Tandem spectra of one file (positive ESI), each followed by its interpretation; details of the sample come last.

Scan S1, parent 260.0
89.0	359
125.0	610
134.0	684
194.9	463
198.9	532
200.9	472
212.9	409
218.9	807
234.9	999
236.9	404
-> Reads as inorganic or metal-containing ion. Retention time: 1.9 min.

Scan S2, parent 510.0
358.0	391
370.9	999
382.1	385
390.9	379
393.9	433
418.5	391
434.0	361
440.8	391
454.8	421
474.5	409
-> Reads as inorganic or metal-containing ion. Retention time: 1.9 min.

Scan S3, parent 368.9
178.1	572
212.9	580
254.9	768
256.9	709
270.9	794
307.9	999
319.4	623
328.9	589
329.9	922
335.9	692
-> Reads as inorganic or metal-containing ion. Retention time: 1.9 min.

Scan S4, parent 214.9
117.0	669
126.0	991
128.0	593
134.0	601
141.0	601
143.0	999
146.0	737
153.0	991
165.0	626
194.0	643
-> Reads as inorganic or metal-containing ion. Retention time: 2.0 min.

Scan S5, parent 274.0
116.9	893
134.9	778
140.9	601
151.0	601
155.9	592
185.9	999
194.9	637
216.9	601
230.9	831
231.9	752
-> Reads as inorganic or metal-containing ion. Retention time: 2.3 min.

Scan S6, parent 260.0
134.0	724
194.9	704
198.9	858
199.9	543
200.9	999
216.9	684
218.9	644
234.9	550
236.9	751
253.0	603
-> Reads as inorganic or metal-containing ion. Retention time: 1.4 min.

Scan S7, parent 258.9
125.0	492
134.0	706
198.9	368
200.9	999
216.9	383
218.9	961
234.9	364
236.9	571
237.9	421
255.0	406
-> Reads as inorganic or metal-containing ion. Retention time: 1.6 min.

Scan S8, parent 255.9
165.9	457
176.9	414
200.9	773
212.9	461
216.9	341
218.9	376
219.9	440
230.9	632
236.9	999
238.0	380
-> Reads as inorganic or metal-containing ion. Retention time: 1.4 min.

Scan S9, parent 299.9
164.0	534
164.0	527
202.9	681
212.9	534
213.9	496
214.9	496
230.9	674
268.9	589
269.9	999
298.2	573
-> Reads as inorganic or metal-containing ion. Retention time: 1.3 min.

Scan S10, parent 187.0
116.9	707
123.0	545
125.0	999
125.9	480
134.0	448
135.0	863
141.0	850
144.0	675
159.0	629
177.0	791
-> Reads as inorganic or metal-containing ion. Retention time: 1.4 min.

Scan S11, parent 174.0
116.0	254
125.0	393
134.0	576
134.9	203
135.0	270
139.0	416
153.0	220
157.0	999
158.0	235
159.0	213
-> Reads as inorganic or metal-containing ion. Retention time: 2.0 min.

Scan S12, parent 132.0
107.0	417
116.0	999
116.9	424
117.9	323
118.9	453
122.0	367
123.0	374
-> Reads as inorganic or metal-containing ion. Retention time: 2.0 min.

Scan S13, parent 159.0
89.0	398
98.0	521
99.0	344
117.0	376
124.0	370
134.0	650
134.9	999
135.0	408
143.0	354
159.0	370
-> Reads as inorganic or metal-containing ion. Retention time: 1.7 min.

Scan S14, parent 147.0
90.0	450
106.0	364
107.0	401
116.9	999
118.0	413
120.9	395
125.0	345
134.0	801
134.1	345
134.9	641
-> Reads as inorganic or metal-containing ion. Retention time: 1.8 min.

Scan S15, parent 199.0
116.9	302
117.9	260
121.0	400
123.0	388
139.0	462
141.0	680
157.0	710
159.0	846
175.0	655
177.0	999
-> Reads as inorganic or metal-containing ion. Retention time: 2.2 min.
